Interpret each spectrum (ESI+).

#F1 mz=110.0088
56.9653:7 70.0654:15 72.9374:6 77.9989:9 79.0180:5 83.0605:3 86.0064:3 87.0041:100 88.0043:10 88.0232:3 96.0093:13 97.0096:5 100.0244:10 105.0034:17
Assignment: Reads as magnesium adduct ion (MgC3H4NO2+). Confidence 0.94. RT 188 s.

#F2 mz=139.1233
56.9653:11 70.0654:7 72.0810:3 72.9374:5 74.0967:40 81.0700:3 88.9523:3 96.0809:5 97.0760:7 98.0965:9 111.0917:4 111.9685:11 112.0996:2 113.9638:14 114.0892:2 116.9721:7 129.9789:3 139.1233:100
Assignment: Best ion formula, uncertain: C8H15N2+. This scan alone may not settle the call. Confidence 0.72. RT 193 s.
Fragment ions: m/z 139.1233 precursor; m/z 111.0917 C6H11N2+; m/z 98.0965 C6H12N+; m/z 97.0760 C5H9N2+; m/z 96.0809 C6H10N+; m/z 81.0700 C6H9+; m/z 74.0967 C4H12N+; m/z 72.0810 C4H10N+; m/z 70.0654 C4H8N+

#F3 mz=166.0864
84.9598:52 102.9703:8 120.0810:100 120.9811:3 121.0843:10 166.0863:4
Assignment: Tentatively Phenylalanine, NC(Cc1ccccc1)C(=O)O (C9H11NO2, [M+H]+). Confidence 0.50. RT 143 s.
Chance of each structure for C9H11NO2 [M+H]+: Phenylalanine, NC(Cc1ccccc1)C(=O)O 50%; something else 50%
Fragment ions: m/z 166.0863 precursor; m/z 120.0810 C8H10N+

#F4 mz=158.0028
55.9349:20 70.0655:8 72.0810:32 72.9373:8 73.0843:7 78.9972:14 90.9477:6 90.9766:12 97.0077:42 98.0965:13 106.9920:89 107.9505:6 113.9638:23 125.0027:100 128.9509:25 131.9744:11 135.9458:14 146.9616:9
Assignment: Not annotated. RT 188 s.

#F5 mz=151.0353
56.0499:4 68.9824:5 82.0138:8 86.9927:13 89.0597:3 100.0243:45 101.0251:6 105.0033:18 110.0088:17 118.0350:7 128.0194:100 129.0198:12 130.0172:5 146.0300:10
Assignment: Reads as magnesium adduct ion (MgC5H7N2O2+). Confidence 0.79. RT 181 s.

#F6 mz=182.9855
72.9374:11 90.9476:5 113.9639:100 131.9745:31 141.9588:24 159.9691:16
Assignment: Reads as inorganic or metal-containing ion. Confidence 0.80. RT 178 s.

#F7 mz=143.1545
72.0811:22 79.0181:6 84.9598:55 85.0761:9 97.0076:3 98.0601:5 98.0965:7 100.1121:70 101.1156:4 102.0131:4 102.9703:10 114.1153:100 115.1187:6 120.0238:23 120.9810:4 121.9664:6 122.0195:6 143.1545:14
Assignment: Ion C8H19N2+, likely [M+H]+ of C8H18N2; structure open. Confidence 0.74. RT 177 s.
Fragment ions: m/z 143.1545 precursor; m/z 100.1121 C6H14N+; m/z 98.0965 C6H12N+; m/z 85.0761 C4H9N2+; m/z 72.0811 C4H10N+

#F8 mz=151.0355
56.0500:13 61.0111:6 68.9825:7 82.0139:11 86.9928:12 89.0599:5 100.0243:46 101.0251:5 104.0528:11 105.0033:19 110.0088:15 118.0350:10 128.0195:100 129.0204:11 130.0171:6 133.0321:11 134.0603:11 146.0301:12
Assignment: Reads as magnesium adduct ion (MgC5H7N2O2+). Confidence 0.79. RT 146 s.

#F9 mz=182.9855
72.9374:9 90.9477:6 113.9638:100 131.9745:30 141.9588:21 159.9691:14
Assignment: Reads as inorganic or metal-containing ion. Confidence 0.80. RT 156 s.

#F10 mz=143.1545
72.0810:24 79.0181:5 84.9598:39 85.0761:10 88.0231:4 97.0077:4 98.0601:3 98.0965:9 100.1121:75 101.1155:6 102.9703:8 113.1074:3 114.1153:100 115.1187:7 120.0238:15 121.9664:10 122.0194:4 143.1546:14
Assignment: Ion C8H19N2+, likely [M+H]+ of C8H18N2; structure open. Confidence 0.74. RT 211 s.
Fragment ions: m/z 143.1546 precursor; m/z 100.1121 C6H14N+; m/z 98.0965 C6H12N+; m/z 85.0761 C4H9N2+; m/z 72.0810 C4H10N+

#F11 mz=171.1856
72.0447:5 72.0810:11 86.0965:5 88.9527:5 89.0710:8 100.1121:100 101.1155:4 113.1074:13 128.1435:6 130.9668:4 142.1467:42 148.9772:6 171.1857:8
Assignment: Ion C10H23N2+, likely [M+H]+ of C10H22N2; structure open. Confidence 0.89. RT 192 s.
Chance of each structure for C10H22N2 [M+H]+: N,N,N',N'-tetraethylethene-1,2-diamine, CCN(C=CN(CC)CC)CC 17%; something else 83%
Fragment ions: m/z 171.1857 precursor; m/z 128.1435 C8H18N+; m/z 113.1074 C6H13N2+; m/z 100.1121 C6H14N+; m/z 86.0965 C5H12N+; m/z 72.0810 C4H10N+

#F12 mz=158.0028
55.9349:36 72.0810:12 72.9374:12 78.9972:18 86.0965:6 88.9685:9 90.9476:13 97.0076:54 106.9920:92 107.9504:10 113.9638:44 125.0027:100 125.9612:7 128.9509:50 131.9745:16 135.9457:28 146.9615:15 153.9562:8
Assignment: Not annotated. RT 142 s.

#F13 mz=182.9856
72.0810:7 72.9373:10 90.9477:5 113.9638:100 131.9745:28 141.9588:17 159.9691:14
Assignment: Reads as inorganic or metal-containing ion. Confidence 0.80. RT 139 s.

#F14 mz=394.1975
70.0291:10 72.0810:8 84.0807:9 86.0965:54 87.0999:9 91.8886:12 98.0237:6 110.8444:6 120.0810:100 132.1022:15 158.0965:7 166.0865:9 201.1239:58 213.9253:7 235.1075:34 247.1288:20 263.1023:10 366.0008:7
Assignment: [M+H]+ of C19H27N3O6; a weak lead is Leu-Asp-Phe, CC(C)CC(N)C(=O)NC(CC(=O)O)C(=O)NC(Cc1ccccc1)C(=O)O or something close to it. Confidence 0.52. RT 168 s.
Fragment ions: m/z 263.1023 C13H15N2O4+; m/z 247.1288 C10H19N2O5+; m/z 235.1075 C12H15N2O3+; m/z 201.1239 C9H17N2O3+; m/z 166.0865 C9H12NO2+; m/z 158.0965 C11H12N+; m/z 132.1022 C6H14NO2+; m/z 120.0810 C8H10N+; m/z 98.0237 C4H4NO2+; m/z 86.0965 C5H12N+; m/z 84.0807 C5H10N+; m/z 72.0810 C4H10N+; m/z 70.0291 C3H4NO+

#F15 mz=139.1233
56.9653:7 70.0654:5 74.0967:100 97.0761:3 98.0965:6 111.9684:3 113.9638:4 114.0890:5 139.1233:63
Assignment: Best ion formula, uncertain: C8H15N2+. Confidence 0.74. RT 204 s.
Fragment ions: m/z 139.1233 precursor; m/z 98.0965 C6H12N+; m/z 74.0967 C4H12N+; m/z 70.0654 C4H8N+

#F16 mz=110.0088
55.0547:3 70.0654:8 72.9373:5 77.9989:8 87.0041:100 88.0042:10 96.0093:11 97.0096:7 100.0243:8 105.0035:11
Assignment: Reads as magnesium adduct ion (MgC3H4NO2+). Confidence 0.94. RT 177 s.

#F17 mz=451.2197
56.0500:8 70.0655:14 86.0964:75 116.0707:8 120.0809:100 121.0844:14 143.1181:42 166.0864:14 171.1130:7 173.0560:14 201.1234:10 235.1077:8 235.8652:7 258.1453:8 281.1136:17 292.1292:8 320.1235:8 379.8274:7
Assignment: Best ion formula, uncertain: C21H31N4O7+. Another ion of the same compound would help confirm this. Confidence 0.61. RT 168 s.
Fragment ions: m/z 320.1235 C15H18N3O5+; m/z 292.1292 C14H18N3O4+; m/z 281.1136 C13H17N2O5+; m/z 258.1453 C11H20N3O4+; m/z 235.1077 C12H15N2O3+; m/z 201.1234 C9H17N2O3+; m/z 173.0560 C6H9N2O4+; m/z 171.1130 C8H15N2O2+; m/z 166.0864 C9H12NO2+; m/z 143.1181 C7H15N2O+; m/z 120.0809 C8H10N+; m/z 116.0707 C5H10NO2+; m/z 86.0964 C5H12N+; m/z 70.0655 C4H8N+; m/z 56.0500 C3H6N+

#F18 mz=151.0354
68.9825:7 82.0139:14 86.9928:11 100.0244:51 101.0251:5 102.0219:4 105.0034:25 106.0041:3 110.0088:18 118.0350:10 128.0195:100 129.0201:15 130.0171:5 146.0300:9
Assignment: Reads as magnesium adduct ion (MgC5H7N2O2+). Confidence 0.79. RT 201 s.

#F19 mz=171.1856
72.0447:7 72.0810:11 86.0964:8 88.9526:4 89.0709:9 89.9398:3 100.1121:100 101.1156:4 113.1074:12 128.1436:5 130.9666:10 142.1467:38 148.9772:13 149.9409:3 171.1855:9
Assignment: Ion C10H23N2+, likely [M+H]+ of C10H22N2; structure open. Confidence 0.88. RT 171 s.
Chance of each structure for C10H22N2 [M+H]+: N,N,N',N'-tetraethylethene-1,2-diamine, CCN(C=CN(CC)CC)CC 17%; something else 83%
Fragment ions: m/z 171.1855 precursor; m/z 128.1436 C8H18N+; m/z 113.1074 C6H13N2+; m/z 100.1121 C6H14N+; m/z 86.0964 C5H12N+; m/z 72.0810 C4H10N+

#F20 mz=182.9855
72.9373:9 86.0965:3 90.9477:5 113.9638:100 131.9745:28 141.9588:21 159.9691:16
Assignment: Reads as inorganic or metal-containing ion. Confidence 0.80. RT 127 s.

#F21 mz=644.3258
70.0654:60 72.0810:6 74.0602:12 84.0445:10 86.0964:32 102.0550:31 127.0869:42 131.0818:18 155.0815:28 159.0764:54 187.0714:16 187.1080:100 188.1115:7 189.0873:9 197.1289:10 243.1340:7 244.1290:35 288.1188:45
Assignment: Ion C27H46N7O11+, likely [M+H]+ of C27H45N7O11; structure open. This scan alone may not settle the call. Confidence 0.80. RT 126 s.
Fragment ions: m/z 288.1188 C11H18N3O6+; m/z 244.1290 C10H18N3O4+; m/z 243.1340 C11H19N2O4+; m/z 197.1289 C10H17N2O2+; m/z 189.0873 C7H13N2O4+; m/z 187.1080 C8H15N2O3+; m/z 187.0714 C7H11N2O4+; m/z 159.0764 C6H11N2O3+; m/z 155.0815 C7H11N2O2+; m/z 131.0818 C5H11N2O2+; m/z 127.0869 C6H11N2O+; m/z 102.0550 C4H8NO2+; m/z 86.0964 C5H12N+; m/z 84.0445 C4H6NO+; m/z 74.0602 C3H8NO+; m/z 72.0810 C4H10N+; m/z 70.0654 C4H8N+

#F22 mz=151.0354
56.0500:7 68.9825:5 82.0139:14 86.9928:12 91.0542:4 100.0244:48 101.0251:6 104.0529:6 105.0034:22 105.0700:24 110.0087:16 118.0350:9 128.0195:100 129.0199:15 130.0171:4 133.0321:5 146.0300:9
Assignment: Reads as magnesium adduct ion (MgC5H7N2O2+). Confidence 0.79. RT 159 s.

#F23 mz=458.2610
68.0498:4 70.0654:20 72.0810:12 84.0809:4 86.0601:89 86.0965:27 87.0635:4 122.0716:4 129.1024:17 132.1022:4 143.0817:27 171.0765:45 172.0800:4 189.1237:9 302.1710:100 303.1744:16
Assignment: Best ion formula, uncertain: C20H36N5O7+. Confidence 0.83. RT 150 s.
Fragment ions: m/z 302.1710 C13H24N3O5+; m/z 189.1237 C8H17N2O3+; m/z 171.0765 C7H11N2O3+; m/z 143.0817 C6H11N2O2+; m/z 129.1024 C6H13N2O+; m/z 86.0965 C5H12N+; m/z 86.0601 C4H8NO+; m/z 84.0809 C5H10N+; m/z 72.0810 C4H10N+; m/z 70.0654 C4H8N+; m/z 68.0498 C4H6N+

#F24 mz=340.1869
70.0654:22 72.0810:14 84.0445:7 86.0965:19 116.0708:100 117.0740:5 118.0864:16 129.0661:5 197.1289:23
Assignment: [M+H]+ of C16H25N3O5; a weak lead is CCC(C)C(NC(=O)C1CCC(=O)N1)C(=O)N1CCCC1C(=O)O or something close to it. Confidence 0.59. RT 160 s.
Chance of each structure for C16H25N3O5 [M+H]+: CCC(C)C(NC(=O)C1CCC(=O)N1)C(=O)N1CCCC1C(=O)O 59%; CC(C)CC(NC(=O)C1CCC(=O)N1)C(=O)N1CCCC1C(=O)O 11%; something else 30%
Fragment ions: m/z 197.1289 C10H17N2O2+; m/z 129.0661 C5H9N2O2+; m/z 118.0864 C5H12NO2+; m/z 116.0708 C5H10NO2+; m/z 86.0965 C5H12N+; m/z 84.0445 C4H6NO+; m/z 72.0810 C4H10N+; m/z 70.0654 C4H8N+

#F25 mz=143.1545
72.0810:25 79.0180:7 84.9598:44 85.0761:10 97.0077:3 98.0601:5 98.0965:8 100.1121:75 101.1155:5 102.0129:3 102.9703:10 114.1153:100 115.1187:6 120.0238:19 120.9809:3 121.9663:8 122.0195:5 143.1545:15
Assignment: Ion C8H19N2+, likely [M+H]+ of C8H18N2; structure open. Confidence 0.74. RT 199 s.
Fragment ions: m/z 143.1545 precursor; m/z 100.1121 C6H14N+; m/z 98.0965 C6H12N+; m/z 85.0761 C4H9N2+; m/z 72.0810 C4H10N+

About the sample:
Species: Clostridium sporogenes
MS platform: Q Exactive
Preparation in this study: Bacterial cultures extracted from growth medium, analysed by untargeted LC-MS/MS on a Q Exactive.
Time: 72 h
Treatment: no bile acids (control)
Material: bacterial culture
Strain: G000007625 | Clostridium sporogenes ATCC 15579
Study: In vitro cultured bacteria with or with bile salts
